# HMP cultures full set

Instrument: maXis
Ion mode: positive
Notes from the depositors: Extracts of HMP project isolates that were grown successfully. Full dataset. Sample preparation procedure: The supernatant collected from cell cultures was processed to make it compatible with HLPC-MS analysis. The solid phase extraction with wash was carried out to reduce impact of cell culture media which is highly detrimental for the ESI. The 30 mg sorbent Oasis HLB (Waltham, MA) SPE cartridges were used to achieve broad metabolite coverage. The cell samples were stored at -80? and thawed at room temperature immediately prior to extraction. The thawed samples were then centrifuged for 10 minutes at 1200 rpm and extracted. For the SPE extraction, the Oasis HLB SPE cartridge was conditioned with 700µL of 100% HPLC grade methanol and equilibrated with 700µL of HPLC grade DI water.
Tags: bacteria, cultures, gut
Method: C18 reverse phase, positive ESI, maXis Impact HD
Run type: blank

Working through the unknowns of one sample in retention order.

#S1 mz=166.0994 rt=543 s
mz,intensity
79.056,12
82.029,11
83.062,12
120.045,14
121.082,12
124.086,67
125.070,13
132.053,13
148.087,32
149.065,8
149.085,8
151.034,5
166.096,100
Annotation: Neutral losses: H2O to 148.087. Low-mass fragments fit 82.029 C4H4NO+. No formula scored well. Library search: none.

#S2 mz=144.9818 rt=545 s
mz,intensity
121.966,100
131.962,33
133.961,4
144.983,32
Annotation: Reads as inorganic or metal-containing ion.

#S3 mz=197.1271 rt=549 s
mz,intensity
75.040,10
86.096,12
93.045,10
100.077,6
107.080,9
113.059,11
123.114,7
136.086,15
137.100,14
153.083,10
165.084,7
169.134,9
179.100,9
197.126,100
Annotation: Ion formula C10H17N2O2+; adduct and structure open. A better scan would help confirm this.

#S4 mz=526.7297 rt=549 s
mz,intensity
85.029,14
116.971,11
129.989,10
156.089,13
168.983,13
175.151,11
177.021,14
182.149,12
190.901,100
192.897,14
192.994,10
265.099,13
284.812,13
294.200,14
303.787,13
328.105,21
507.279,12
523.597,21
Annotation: Reads as inorganic or metal-containing ion. A better scan would help confirm this.

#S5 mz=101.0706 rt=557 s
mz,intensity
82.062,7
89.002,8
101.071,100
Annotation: Best ion formula, uncertain: C4H9N2O+. A better scan would help confirm this.

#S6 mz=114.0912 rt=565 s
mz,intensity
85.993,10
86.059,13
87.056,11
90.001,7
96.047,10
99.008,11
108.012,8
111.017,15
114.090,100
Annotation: C6H12NO+; most likely C6H11NO as [M+H]+. No structure assigned.

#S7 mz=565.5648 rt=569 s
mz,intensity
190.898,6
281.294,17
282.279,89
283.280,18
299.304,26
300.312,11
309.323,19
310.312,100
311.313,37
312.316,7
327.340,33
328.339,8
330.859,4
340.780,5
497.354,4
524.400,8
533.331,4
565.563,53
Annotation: [M+H]+ of C36H72N2O2; probably N-[2-(hexadecanoylamino)ethyl]octadecanamide, CCCCCCCCCCCCCCCCCC(=O)NCCNC(=O)CCCCCCCCCCCCCCC or a near isomer. Class: Fatty Acyls. A better scan would help confirm this.
Structure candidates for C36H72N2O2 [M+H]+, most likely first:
N-[2-(hexadecanoylamino)ethyl]octadecanamide, CCCCCCCCCCCCCCCCCC(=O)NCCNC(=O)CCCCCCCCCCCCCCC 0.73
none of these 0.27
Annotated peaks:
281.294 C18H37N2+
282.279 C18H36NO+
299.304 C18H39N2O+
309.323 C20H41N2+
310.312 C20H40NO+
565.563 C36H73N2O2+ precursor

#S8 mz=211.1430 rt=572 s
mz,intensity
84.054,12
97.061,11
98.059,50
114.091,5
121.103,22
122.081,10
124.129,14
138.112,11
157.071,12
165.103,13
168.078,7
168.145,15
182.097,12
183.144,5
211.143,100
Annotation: Ion formula C11H19N2O2+; adduct and structure open. A better scan would help confirm this.
